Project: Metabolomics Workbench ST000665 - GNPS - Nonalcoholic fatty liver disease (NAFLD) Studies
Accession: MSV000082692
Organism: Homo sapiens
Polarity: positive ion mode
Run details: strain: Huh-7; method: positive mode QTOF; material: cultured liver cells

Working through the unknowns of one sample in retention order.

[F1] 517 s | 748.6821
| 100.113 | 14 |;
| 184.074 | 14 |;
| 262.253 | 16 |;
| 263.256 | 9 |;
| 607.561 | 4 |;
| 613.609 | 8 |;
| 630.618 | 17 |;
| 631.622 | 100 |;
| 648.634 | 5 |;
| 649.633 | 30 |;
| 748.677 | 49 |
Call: Ion formula probably C47H90NO5+.
Assigned peaks: 748.677: precursor; 649.633: C46H81O+ loss of CH9NO4; 648.634: C42H82NO3+; 631.622: C46H79+; 630.618: C42H80NO2+; 262.253: C18H32N+; 184.074: C9H12O4+•; 100.113: C6H14N+

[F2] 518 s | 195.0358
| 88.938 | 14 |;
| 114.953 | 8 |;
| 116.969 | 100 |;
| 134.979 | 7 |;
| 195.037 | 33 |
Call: Reads as inorganic or metal-containing ion.

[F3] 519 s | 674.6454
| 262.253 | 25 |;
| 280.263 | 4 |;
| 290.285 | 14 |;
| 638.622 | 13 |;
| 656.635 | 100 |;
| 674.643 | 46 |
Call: Tentatively the lipid Cer 44:3;O2 (C44H83NO3, [M+H]+).
Assigned peaks: 674.643: precursor; 656.635: C44H82NO2+ loss of H2O; 638.622: C44H80NO+ loss of 2 H2O; 290.285: C20H36N+; 262.253: C18H32N+

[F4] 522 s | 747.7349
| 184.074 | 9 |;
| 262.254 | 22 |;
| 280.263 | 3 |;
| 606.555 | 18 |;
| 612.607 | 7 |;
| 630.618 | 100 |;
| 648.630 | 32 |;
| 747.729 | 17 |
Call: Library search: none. Formula candidates: C48H95N2O3+ (64% of fragment height). If right, neutral C48H94N2O3, [M+H]+. Under C48H95N2O3+: fragments: 648.630 C42H82NO3+, 630.618 C42H80NO2+, 262.254 C18H32N+.

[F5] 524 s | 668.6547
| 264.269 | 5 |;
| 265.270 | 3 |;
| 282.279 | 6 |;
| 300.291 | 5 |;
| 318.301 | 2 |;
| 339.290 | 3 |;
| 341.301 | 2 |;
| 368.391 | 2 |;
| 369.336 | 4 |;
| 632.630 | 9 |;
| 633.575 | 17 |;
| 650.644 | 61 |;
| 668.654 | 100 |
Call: Tentatively the lipid Cer 42:0;O3 (C42H85NO4, [M+H]+).
Assigned peaks: 668.654: precursor; 650.644: C42H84NO3+ loss of H2O; 369.336: C23H45O3+; 339.290: C21H39O3+; 318.301: C18H40NO3+; 300.291: C18H38NO2+; 282.279: C18H36NO+; 264.269: C18H34N+

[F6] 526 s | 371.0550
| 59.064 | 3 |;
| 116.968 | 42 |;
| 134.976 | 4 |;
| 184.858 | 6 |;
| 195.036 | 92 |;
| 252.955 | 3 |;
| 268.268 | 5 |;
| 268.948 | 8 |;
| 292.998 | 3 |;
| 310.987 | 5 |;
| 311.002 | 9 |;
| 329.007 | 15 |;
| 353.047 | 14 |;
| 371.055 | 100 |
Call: Reads as metal adduct ion.

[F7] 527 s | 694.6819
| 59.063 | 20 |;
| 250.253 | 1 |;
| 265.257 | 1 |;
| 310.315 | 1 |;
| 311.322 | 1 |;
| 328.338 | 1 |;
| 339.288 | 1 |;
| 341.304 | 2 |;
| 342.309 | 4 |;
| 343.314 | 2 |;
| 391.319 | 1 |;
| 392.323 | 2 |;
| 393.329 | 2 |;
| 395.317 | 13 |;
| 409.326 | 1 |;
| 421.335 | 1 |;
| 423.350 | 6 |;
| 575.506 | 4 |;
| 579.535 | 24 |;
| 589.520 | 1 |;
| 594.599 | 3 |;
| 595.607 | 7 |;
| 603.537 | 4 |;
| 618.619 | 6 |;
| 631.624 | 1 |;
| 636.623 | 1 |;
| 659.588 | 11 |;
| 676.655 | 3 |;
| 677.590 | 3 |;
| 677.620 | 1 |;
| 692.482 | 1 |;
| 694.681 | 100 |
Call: Reads as inorganic or metal-containing ion. A better scan would help confirm this.

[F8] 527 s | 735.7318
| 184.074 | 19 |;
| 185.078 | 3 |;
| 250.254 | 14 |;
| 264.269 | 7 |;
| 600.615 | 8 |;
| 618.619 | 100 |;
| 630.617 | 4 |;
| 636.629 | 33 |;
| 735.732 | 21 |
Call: Tentatively the lipid Cer 47:2;O2 (C47H91NO3, [M+NH4]+).
Assigned peaks: 735.732: precursor; 636.629: C41H82NO3+ loss of C6H13N; 618.619: C41H80NO2+; 264.269: C18H34N+; 250.254: C17H32N+

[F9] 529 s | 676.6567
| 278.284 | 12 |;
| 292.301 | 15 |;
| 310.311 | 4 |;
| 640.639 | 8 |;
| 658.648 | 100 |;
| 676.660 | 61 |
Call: Tentatively the lipid Cer 44:2;O2 (C44H85NO3, [M+H]+).
Assigned peaks: 676.660: precursor; 658.648: C44H84NO2+ loss of H2O; 640.639: C44H82NO+ loss of 2 H2O; 292.301: C20H38N+; 278.284: C19H36N+

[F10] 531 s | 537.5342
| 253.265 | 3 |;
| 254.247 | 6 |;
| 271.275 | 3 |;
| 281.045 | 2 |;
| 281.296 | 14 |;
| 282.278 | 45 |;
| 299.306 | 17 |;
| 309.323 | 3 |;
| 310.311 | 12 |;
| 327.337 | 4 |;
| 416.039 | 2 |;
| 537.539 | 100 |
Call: Tentatively N-[2-(hexadecanoylamino)ethyl]hexadecanamide, CCCCCCCCCCCCCCCC(=O)NCCNC(=O)CCCCCCCCCCCCCCC or a related isomer (C34H68N2O2, [M+H]+). Class: Fatty Acyls.
Candidates for C34H68N2O2 [M+H]+, with the chance of each: 0.57 N-[2-(hexadecanoylamino)ethyl]hexadecanamide, CCCCCCCCCCCCCCCC(=O)NCCNC(=O)CCCCCCCCCCCCCCC; 0.04 CCCCCCCCCCCCCCCCCC(=O)NCCNC(=O)CCCCCCCCCCCCC (in silico); 0.39 other
Assigned peaks: 537.539: precursor; 327.337: C20H43N2O+; 310.311: C20H40NO+; 299.306: C18H39N2O+; 282.278: C18H36NO+; 281.296: C18H37N2+; 271.275: C16H35N2O+; 254.247: C16H32NO+; 253.265: C16H33N2+

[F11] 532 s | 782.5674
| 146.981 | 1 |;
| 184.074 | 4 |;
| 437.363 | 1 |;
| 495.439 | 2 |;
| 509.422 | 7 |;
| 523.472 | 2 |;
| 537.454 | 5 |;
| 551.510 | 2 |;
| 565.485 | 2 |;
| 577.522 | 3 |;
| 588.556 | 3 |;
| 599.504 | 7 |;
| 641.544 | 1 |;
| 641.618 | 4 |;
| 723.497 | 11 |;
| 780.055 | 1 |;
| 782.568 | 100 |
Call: Ion formula probably C42H82NNaO8P+. Class: Glycerophospholipids.
Assigned peaks: 782.568: precursor; 723.497: C39H73NaO8P+ loss of C3H9N; 588.556: C35H74NO5+; 146.981: C2H5NaO4P+

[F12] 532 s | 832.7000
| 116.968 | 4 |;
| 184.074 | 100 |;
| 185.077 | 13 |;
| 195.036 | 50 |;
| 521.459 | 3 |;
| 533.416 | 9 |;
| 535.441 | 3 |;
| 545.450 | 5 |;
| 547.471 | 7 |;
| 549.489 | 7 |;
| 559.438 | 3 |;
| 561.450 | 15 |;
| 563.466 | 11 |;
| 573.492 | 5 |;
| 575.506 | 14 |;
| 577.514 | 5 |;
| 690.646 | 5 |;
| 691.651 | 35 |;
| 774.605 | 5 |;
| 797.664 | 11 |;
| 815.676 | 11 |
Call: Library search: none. No formula scored well. Mass differences fit NH3 to 815.676, H2O + NH3 to 797.664.

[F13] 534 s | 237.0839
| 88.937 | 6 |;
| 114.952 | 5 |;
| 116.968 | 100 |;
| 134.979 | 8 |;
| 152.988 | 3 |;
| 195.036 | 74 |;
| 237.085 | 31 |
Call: Probably not a sample metabolite as such: calcium adduct ion, CaC8H21O3S+.

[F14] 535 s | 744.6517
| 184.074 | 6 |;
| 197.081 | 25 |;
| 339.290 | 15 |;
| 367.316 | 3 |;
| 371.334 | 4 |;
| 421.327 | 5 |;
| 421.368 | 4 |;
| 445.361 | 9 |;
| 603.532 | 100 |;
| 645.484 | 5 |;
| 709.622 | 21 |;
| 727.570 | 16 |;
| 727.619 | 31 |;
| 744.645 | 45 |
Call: Ion C47H86NO5+, likely [M+NH4]+ of C47H82O5; structure open.
Assigned peaks: 744.645: precursor; 603.532: C39H71O4+; 371.334: C26H43O+; 339.290: C21H39O3+; 197.081: C10H13O4+

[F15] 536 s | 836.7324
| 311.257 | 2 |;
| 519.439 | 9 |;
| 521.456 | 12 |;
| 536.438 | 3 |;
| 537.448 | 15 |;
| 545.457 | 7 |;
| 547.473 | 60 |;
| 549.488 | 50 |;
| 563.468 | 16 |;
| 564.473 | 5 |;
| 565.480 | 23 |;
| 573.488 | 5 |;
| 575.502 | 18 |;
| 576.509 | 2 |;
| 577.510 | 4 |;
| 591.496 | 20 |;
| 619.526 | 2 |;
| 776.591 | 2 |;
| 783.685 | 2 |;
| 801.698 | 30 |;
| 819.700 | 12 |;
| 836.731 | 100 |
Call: Ion formula probably C51H98NO7+.
Assigned peaks: 836.731: precursor; 801.698: C51H93O6+ loss of H2O + NH3; 783.685: C51H91O5+ loss of 2 H2O + NH3; 591.496: C37H67O5+; 575.502: C37H67O4+; 563.468: C35H63O5+; 549.488: C35H65O4+; 547.473: C35H63O4+; 521.456: C33H61O4+; 519.439: C33H59O4+

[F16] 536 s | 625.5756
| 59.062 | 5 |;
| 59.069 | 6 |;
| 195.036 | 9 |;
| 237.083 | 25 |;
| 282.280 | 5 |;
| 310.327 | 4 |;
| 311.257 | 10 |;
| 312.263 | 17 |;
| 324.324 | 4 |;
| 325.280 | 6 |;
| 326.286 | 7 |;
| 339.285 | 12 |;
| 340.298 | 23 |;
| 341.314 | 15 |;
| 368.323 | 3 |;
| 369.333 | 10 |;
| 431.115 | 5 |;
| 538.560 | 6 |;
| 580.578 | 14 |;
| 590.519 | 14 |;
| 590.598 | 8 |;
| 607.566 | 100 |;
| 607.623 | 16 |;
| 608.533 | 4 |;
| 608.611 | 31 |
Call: Ion formula probably C39H77O5+.
Assigned peaks: 607.566: C39H75O4+ loss of H2O; 311.257: C19H35O3+
